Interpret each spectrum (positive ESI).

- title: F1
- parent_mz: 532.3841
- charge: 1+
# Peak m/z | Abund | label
87.044 | 0.12 | C4H7O2+
89.060 | 1.00 | 
91.054 | 0.02 | 
93.070 | 0.05 | C7H9+
119.049 | 0.02 | 
121.065 | 0.46 | C8H9O+
131.070 | 0.03 | 
133.086 | 0.71 | 
135.080 | 0.02 | 
147.080 | 0.17 | C10H11O+
149.096 | 0.05 | C10H13O+
163.112 | 0.03 | 
165.091 | 0.32 | C10H13O2+
177.112 | 0.18 | 
177.127 | 0.02 | 
191.107 | 0.04 | C12H15O2+
209.117 | 0.14 | C12H17O3+
211.133 | 0.03 | 
221.138 | 0.03 | 
233.190 | 0.34 | C16H25O+ (piece *CCOc1ccc(C(C)(C)CC(C)(C)C)cc1)
259.205 | 0.03 | 
277.216 | 0.42 | C18H29O2+ (piece *CCOCCOc1ccc(C(C)(C)CC(C)(C)C)cc1)
315.181 | 0.04 | C16H27O6+
321.243 | 0.10 | 
359.207 | 0.03 | 
403.233 | 0.30 | C20H35O8+ (piece *c1ccc(OCCOCCOCCOCCOCCOCCOCCO)cc1)
515.358 | 0.28 | C28H51O8+ (loss of NH3)
532.384 | 0.05 | C28H54NO8+ precursor
Interpretation: [M+NH4]+ of C28H50O8, probably CC(C)(C)CC(C)(C)c1ccc(OCCOCCOCCOCCOCCOCCOCCO)cc1. Likely class: Benzene and substituted derivatives. Confidence 0.78. Retention 630 s.
Structure candidates for C28H50O8 [M+NH4]+, most likely first: CC(C)(C)CC(C)(C)c1ccc(OCCOCCOCCOCCOCCOCCOCCO)cc1, p=0.78 | something else, p=0.22

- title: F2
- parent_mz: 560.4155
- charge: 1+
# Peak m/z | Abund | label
81.070 | 0.03 | 
82.065 | 0.14 | 
86.097 | 0.08 | 
87.044 | 0.03 | 
89.060 | 0.18 | 
93.070 | 0.03 | 
95.086 | 0.05 | C7H11+
107.086 | 0.05 | C8H11+
109.101 | 0.21 | C8H13+
118.042 | 1.00 | C8H6O+•
119.085 | 0.03 | 
121.065 | 0.08 | C8H9O+
125.096 | 0.04 | 
132.102 | 0.06 | 
133.086 | 0.18 | 
133.101 | 0.04 | 
147.117 | 0.04 | 
149.132 | 0.03 | 
165.091 | 0.09 | C10H13O2+
177.113 | 0.05 | 
189.164 | 0.08 | C14H21+
197.190 | 0.03 | 
205.159 | 0.04 | 
207.175 | 0.14 | C14H23O+
209.117 | 0.04 | C12H17O3+
233.190 | 0.05 | C16H25O+
277.132 | 0.07 | 
277.216 | 0.09 | C18H29O2+
321.243 | 0.03 | 
324.209 | 0.40 | 
352.204 | 0.66 | 
384.230 | 0.14 | 
403.233 | 0.12 | C20H35O8+
483.299 | 0.16 | 
515.361 | 0.11 | 
560.416 | 0.29 | C30H58NO8+ precursor
Interpretation: Ion C30H58NO8+, likely [M+NH4]+ of C30H54O8; structure open. A better scan would help confirm this. Confidence 0.90. Retention 630 s.
Structure candidates for C30H54O8 [M+NH4]+, most likely first: CCOCCOCCOCCOCCOCCOCCOCCOc1ccc(C(C)(C)CC(C)(C)C)cc1, p=0.49 | something else, p=0.51

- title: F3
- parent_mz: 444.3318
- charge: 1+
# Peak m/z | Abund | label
83.086 | 0.04 | 
87.044 | 0.04 | C4H7O2+
89.060 | 0.89 | 
91.054 | 0.03 | 
93.070 | 0.11 | C7H9+
95.049 | 0.02 | 
98.984 | 0.02 | 
101.096 | 0.04 | 
119.049 | 0.03 | 
121.065 | 1.00 | C8H9O+
133.086 | 0.71 | 
135.080 | 0.02 | 
143.010 | 0.03 | 
147.080 | 0.15 | C10H11O+
149.096 | 0.03 | 
163.112 | 0.02 | 
165.091 | 0.59 | C10H13O2+
177.112 | 0.10 | 
199.073 | 0.17 | 
209.117 | 0.22 | C12H17O3+
227.128 | 0.05 | C12H19O4+
233.190 | 0.20 | C16H25O+ (piece *CCOc1ccc(C(C)(C)CC(C)(C)C)cc1)
271.154 | 0.04 | 
277.216 | 0.18 | 
299.161 | 0.10 | 
315.180 | 0.91 | C16H27O6+ (piece *c1ccc(OCCOCCOCCOCCOCCO)cc1)
321.242 | 0.02 | 
399.250 | 0.05 | 
427.305 | 0.21 | C24H43O6+ (loss of NH3)
Interpretation: [M+NH4]+ of C24H42O6, probably CC(C)(C)CC(C)(C)c1ccc(OCCOCCOCCOCCOCCO)cc1. Confidence 0.76. Retention 630 s.
Structure candidates for C24H42O6 [M+NH4]+, most likely first: CC(C)(C)CC(C)(C)c1ccc(OCCOCCOCCOCCOCCO)cc1, p=0.76 | something else, p=0.24

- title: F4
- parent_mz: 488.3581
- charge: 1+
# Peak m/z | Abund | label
87.044 | 0.08 | C4H7O2+
89.060 | 1.00 | 
91.054 | 0.02 | 
93.070 | 0.06 | C7H9+
119.049 | 0.03 | 
121.065 | 0.62 | C8H9O+
133.086 | 0.72 | 
135.081 | 0.03 | 
147.080 | 0.16 | C10H11O+
149.096 | 0.04 | 
163.112 | 0.03 | 
165.091 | 0.48 | C10H13O2+
167.107 | 0.03 | 
177.112 | 0.19 | 
177.127 | 0.03 | 
191.107 | 0.02 | 
209.117 | 0.17 | C12H17O3+
221.139 | 0.02 | 
233.190 | 0.27 | C16H25O+ (piece *CCOc1ccc(C(C)(C)CC(C)(C)C)cc1)
271.154 | 0.07 | C14H23O5+
277.216 | 0.43 | 
315.180 | 0.05 | C16H27O6+
321.242 | 0.06 | 
359.207 | 0.73 | C18H31O7+ (piece *c1ccc(OCCOCCOCCOCCOCCOCCO)cc1)
471.332 | 0.42 | C26H47O7+ (loss of NH3)
488.359 | 0.03 | C26H50NO7+ precursor
Interpretation: [M+NH4]+ of C26H46O7, probably CC(C)(C)CC(C)(C)c1ccc(OCCOCCOCCOCCOCCOCCO)cc1. Likely class: Benzene and substituted derivatives. Confidence 0.78. Retention 631 s.
Structure candidates for C26H46O7 [M+NH4]+, most likely first: CC(C)(C)CC(C)(C)c1ccc(OCCOCCOCCOCCOCCOCCO)cc1, p=0.78 | something else, p=0.22

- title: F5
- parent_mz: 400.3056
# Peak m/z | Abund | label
83.086 | 0.02 | 
89.060 | 0.36 | 
93.070 | 0.06 | C7H9+
98.984 | 0.02 | 
101.096 | 0.02 | 
121.065 | 0.55 | C8H9O+
133.086 | 0.20 | 
147.080 | 0.05 | C10H11O+
165.091 | 0.38 | C10H13O2+
177.112 | 0.05 | 
183.102 | 0.04 | 
199.073 | 0.09 | 
200.076 | 0.05 | 
209.117 | 0.10 | C12H17O3+
227.128 | 0.02 | 
233.190 | 0.05 | 
271.154 | 1.00 | C14H23O5+ (piece *c1ccc(OCCOCCOCCOCCO)cc1)
277.216 | 0.05 | 
300.165 | 0.03 | 
383.279 | 0.10 | C22H39O5+ (loss of NH3)
Interpretation: [M+NH4]+ of C22H38O5, probably Triton X-45(n=4), CC(C)(C)CC(C)(C)c1ccc(OCCOCCOCCOCCO)cc1. Confidence 0.78. Retention 631 s.
Structure candidates for C22H38O5 [M+NH4]+, most likely first: Triton X-45(n=4), CC(C)(C)CC(C)(C)c1ccc(OCCOCCOCCOCCO)cc1, p=0.78 | something else, p=0.22

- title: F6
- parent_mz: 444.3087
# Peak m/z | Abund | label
83.086 | 0.06 | C6H11+
87.044 | 0.03 | 
89.060 | 0.67 | C4H9O2+
93.070 | 0.07 | C7H9+
98.984 | 0.03 | 
101.096 | 0.07 | C6H13O+
119.049 | 0.02 | 
121.065 | 0.63 | C8H9O+
133.086 | 0.49 | C6H13O3+
143.010 | 0.04 | 
147.080 | 0.10 | C10H11O+
165.091 | 0.43 | C10H13O2+
177.112 | 0.07 | C8H17O4+
199.073 | 0.33 | C6H16O5P+
209.117 | 0.19 | C12H17O3+
227.128 | 0.05 | C12H19O4+
233.190 | 0.16 | C16H25O+
271.154 | 0.03 | 
277.216 | 0.17 | C18H29O2+
299.162 | 0.25 | C12H28O6P+
315.180 | 1.00 | 
321.243 | 0.03 | 
399.251 | 0.14 | C18H40O7P+ (loss of C2H7N)
427.306 | 0.28 | 
Interpretation: Ion formula probably C20H47NO7P+. A better scan would help confirm this. Confidence 0.83. Retention 632 s.

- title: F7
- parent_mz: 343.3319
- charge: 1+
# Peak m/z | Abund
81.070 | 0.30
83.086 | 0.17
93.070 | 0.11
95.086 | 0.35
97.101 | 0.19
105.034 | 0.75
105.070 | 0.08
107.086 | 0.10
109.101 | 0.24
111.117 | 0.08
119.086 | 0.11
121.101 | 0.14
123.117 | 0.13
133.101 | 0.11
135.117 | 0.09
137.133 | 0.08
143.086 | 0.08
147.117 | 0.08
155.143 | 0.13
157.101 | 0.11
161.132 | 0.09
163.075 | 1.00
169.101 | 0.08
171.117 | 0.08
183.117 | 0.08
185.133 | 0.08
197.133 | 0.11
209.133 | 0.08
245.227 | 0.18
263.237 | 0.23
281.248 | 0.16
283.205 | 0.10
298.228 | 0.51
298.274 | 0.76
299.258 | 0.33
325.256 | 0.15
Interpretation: Losses from the precursor: C2H7N to 298.274. By mass alone: 155.143 C10H19O+, 143.086 C11H11+, 137.133 C10H17+, 135.117 C10H15+, 133.101 C10H13+, 123.117 C9H15+, 121.101 C9H13+, 119.086 C9H11+, 111.117 C8H15+, 109.101 C8H13+, 107.086 C8H11+, 105.070 C8H9+, 97.101 C7H13+, 95.086 C7H11+, 93.070 C7H9+, 83.086 C6H11+, 81.070 C6H9+. Candidate ion formulas, none certain: C20H43N2O2+ 0.25. Retention 636 s.

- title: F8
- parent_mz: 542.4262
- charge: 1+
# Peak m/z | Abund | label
83.086 | 0.05 | C6H11+
85.101 | 0.30 | C6H13+
87.044 | 0.07 | C4H7O2+
87.080 | 0.03 | 
89.060 | 1.00 | C4H9O2+
97.101 | 0.02 | 
99.117 | 0.04 | 
117.091 | 0.04 | 
131.107 | 0.16 | C7H15O2+
133.086 | 0.34 | C6H13O3+
141.164 | 0.03 | 
177.112 | 0.09 | C8H17O4+
185.190 | 0.04 | 
195.123 | 0.02 | 
221.138 | 0.02 | 
229.216 | 0.18 | C14H29O2+
239.149 | 0.08 | C10H23O6+
273.243 | 0.07 | C16H33O3+
283.208 | 0.03 | 
284.212 | 0.04 | 
287.259 | 0.03 | 
371.229 | 0.02 | 
525.399 | 0.03 | 
Interpretation: Tentatively CCCCCCCCCCCOCCOCCOCCOCCOCCOCCOCCOCCO or a related isomer (C27H56O9, [M+NH4]+). Likely class: Organooxygen compounds. Confidence 0.50. Retention 637 s.

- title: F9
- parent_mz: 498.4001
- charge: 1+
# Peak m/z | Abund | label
83.086 | 0.05 | C6H11+
85.101 | 0.36 | C6H13+
87.044 | 0.07 | C4H7O2+
87.081 | 0.02 | 
89.060 | 1.00 | C4H9O2+
99.117 | 0.04 | 
117.091 | 0.05 | C6H13O2+
131.107 | 0.15 | C7H15O2+
133.086 | 0.17 | C6H13O3+
141.164 | 0.05 | C10H21+
147.102 | 0.03 | 
175.133 | 0.02 | 
177.112 | 0.10 | C8H17O4+
185.190 | 0.04 | 
195.123 | 0.07 | C8H19O5+
229.216 | 0.17 | C14H29O2+
273.243 | 0.09 | C16H33O3+
287.258 | 0.04 | 
481.374 | 0.06 | C25H53O8+ (loss of NH3)
Interpretation: Tentatively CCCCCCCCCCCOCCOCCOCCOCCOCCOCCOCCO or a related isomer (C25H52O8, [M+NH4]+). Likely class: Organooxygen compounds. Confidence 0.51. Retention 638 s.

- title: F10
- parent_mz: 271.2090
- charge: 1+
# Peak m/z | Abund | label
77.006 | 0.06 | C2H5OS+
79.054 | 0.01 | C6H7+
81.070 | 0.10 | C6H9+
83.086 | 0.07 | C6H11+
85.101 | 0.01 | C6H13+
87.026 | 0.02 | C4H7S+
91.021 | 0.03 | C3H7OS+
93.070 | 0.01 | C7H9+
95.086 | 0.14 | C7H11+
97.101 | 0.06 | C7H13+
101.042 | 0.01 | C5H9S+
105.037 | 0.02 | C4H9OS+
107.086 | 0.01 | C8H11+
109.101 | 0.11 | C8H13+
111.117 | 0.04 | C8H15+
115.058 | 0.01 | C6H11S+
119.053 | 0.02 | C5H11OS+
121.101 | 0.01 | C9H13+
123.117 | 0.07 | C9H15+
125.132 | 0.02 | C9H17+
129.073 | 0.01 | C7H13S+
133.068 | 0.02 | C6H13OS+
133.101 | 0.01 | C10H13+
135.117 | 0.01 | C10H15+
137.133 | 0.04 | C10H17+
139.148 | 0.01 | 
143.089 | 0.01 | C8H15S+
147.084 | 0.03 | C7H15OS+
149.133 | 0.01 | C11H17+
151.148 | 0.02 | C11H19+
161.100 | 0.02 | C8H17OS+
165.164 | 0.02 | C12H21+
175.115 | 0.01 | C9H19OS+ (loss of C7H12)
219.212 | 0.01 | 
221.226 | 0.03 | C16H29+ (loss of H2OS)
271.209 | 1.00 | C16H31OS+ precursor
Interpretation: Ion C16H31OS+, likely [M+H]+ of C16H30OS; structure open. Confidence 0.88. Retention 638 s.

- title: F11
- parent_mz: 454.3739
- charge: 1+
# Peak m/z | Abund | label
83.086 | 0.06 | C6H11+
85.101 | 0.40 | C6H13+
87.044 | 0.07 | C4H7O2+
87.081 | 0.02 | 
89.060 | 1.00 | C4H9O2+
99.117 | 0.04 | 
117.091 | 0.04 | 
131.107 | 0.16 | C7H15O2+
133.086 | 0.17 | C6H13O3+
141.164 | 0.04 | C10H21+
147.102 | 0.03 | 
177.112 | 0.04 | C8H17O4+
185.190 | 0.04 | 
191.128 | 0.03 | 
229.216 | 0.21 | C14H29O2+
273.243 | 0.06 | 
287.258 | 0.04 | 
437.347 | 0.09 | C23H49O7+ (loss of NH3)
Interpretation: Tentatively CCCCCCCCCCCOCCOCCOCCOCCOCCOCCO or a related isomer (C23H48O7, [M+NH4]+). Likely class: Organooxygen compounds. Confidence 0.51. Retention 638 s.

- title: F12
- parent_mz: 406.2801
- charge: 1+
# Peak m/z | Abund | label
81.070 | 0.05 | C6H9+
83.086 | 0.02 | 
93.070 | 0.03 | 
95.085 | 0.06 | C7H11+
97.101 | 0.02 | 
105.070 | 0.02 | 
107.086 | 0.03 | 
109.101 | 0.05 | C8H13+
111.008 | 0.03 | 
119.086 | 0.02 | 
121.101 | 0.02 | 
123.117 | 0.02 | 
129.018 | 1.00 | C5H5O4+
133.101 | 0.03 | 
137.096 | 0.14 | C9H13O+
139.002 | 0.04 | 
157.013 | 0.06 | C6H5O5+
185.081 | 0.83 | C9H13O4+
195.122 | 0.02 | 
251.007 | 0.17 | 
259.154 | 0.31 | C13H23O5+
329.212 | 0.02 | 
332.129 | 0.03 | 
333.224 | 0.05 | 
361.225 | 0.03 | 
361.294 | 0.02 | 
374.139 | 0.05 | 
388.302 | 0.02 | 
389.111 | 0.10 | 
Interpretation: Tentatively CCCCCCOC(=O)C(O)(CC(=O)OCCCC)CC(=O)OCCCC or a related isomer (C20H36O7, [M+NH4]+). Likely class: Carboxylic acids and derivatives. Confidence 0.53. Retention 639 s.
Structure candidates for C20H36O7 [M+NH4]+, most likely first: CCCCCCOC(=O)C(O)(CC(=O)OCCCC)CC(=O)OCCCC, p=0.25 | CCCCCCOC(=O)CC(O)(CC(=O)OCCCC)C(=O)OCCCC (in silico), p=0.10 | something else, p=0.65

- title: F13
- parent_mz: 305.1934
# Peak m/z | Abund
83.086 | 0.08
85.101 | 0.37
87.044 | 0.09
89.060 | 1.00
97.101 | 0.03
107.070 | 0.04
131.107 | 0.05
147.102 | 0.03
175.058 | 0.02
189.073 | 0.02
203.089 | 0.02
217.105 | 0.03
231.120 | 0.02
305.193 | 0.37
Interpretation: Ion formula probably C19H29OS+. A better scan would help confirm this. Some main peaks are unassigned, so the spectrum may be mixed. Retention 640 s.

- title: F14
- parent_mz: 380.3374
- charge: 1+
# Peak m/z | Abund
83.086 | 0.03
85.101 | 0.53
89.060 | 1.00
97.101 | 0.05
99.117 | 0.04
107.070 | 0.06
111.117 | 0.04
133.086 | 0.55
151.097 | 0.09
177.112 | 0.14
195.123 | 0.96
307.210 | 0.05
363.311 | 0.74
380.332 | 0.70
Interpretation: Losses from the precursor: NH3 to 363.311. By mass alone: 151.097 C6H15O4+, 133.086 C6H13O3+, 107.070 C4H11O3+, 89.060 C4H9O2+, 85.101 C6H13+. Commonly read as 133.086 (polyethylene glycol unit), 89.060 (polyethylene glycol unit), though other structures fit. Retention 643 s.

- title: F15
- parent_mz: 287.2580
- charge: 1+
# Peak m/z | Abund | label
79.002 | 0.24 | 
81.070 | 0.67 | C6H9+
83.086 | 0.65 | C6H11+
85.101 | 0.54 | C6H13+
87.044 | 0.32 | C4H7O2+
89.060 | 1.00 | 
93.070 | 0.14 | C7H9+
95.086 | 0.96 | C7H11+
97.101 | 0.63 | C7H13+
107.086 | 0.21 | C8H11+
109.101 | 0.73 | C8H13+
110.105 | 0.15 | 
111.117 | 0.39 | C8H15+
121.101 | 0.17 | C9H13+
123.117 | 0.72 | C9H15+
133.101 | 0.17 | C10H13+
135.065 | 0.17 | 
137.133 | 0.32 | C10H17+
145.101 | 0.20 | 
151.148 | 0.15 | C11H19+
157.102 | 0.22 | 
159.117 | 0.23 | 
165.164 | 0.15 | 
171.117 | 0.26 | 
173.133 | 0.18 | 
185.132 | 0.22 | 
187.112 | 0.23 | 
199.148 | 0.15 | 
213.128 | 0.26 | 
213.164 | 0.21 | 
227.143 | 0.15 | 
227.179 | 0.20 | 
241.195 | 0.25 | 
255.176 | 0.17 | 
269.190 | 0.52 | 
269.225 | 0.15 | 
Interpretation: Ion C17H35O3+, likely [M+H]+ of C17H34O3; structure open. Confidence 0.84. Retention 643 s.

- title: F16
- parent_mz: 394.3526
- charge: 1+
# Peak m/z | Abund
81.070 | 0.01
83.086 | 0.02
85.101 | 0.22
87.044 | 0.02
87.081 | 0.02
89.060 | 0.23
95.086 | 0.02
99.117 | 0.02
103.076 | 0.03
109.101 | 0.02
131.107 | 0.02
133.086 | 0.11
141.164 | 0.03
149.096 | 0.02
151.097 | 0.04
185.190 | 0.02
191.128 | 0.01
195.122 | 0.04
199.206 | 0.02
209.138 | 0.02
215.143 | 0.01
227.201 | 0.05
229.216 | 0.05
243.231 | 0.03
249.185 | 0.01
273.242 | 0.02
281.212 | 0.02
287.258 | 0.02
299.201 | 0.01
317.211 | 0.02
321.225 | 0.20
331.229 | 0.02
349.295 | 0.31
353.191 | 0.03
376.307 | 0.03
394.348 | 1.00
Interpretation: Losses from the precursor: C2H7N to 349.295. By mass alone: 151.097 C6H15O4+, 149.096 C10H13O+, 141.164 C10H21+, 133.086 C6H13O3+, 131.107 C7H15O2+, 109.101 C8H13+, 103.076 C5H11O2+, 99.117 C7H15+, 95.086 C7H11+, 89.060 C4H9O2+, 87.081 C5H11O+, 87.044 C4H7O2+, 85.101 C6H13+, 83.086 C6H11+. Commonly read as 133.086 (polyethylene glycol unit), 89.060 (polyethylene glycol unit), though other structures fit. Retention 646 s.

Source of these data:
Source given for the study: environmental samples
Instrument: Q Exactive
Study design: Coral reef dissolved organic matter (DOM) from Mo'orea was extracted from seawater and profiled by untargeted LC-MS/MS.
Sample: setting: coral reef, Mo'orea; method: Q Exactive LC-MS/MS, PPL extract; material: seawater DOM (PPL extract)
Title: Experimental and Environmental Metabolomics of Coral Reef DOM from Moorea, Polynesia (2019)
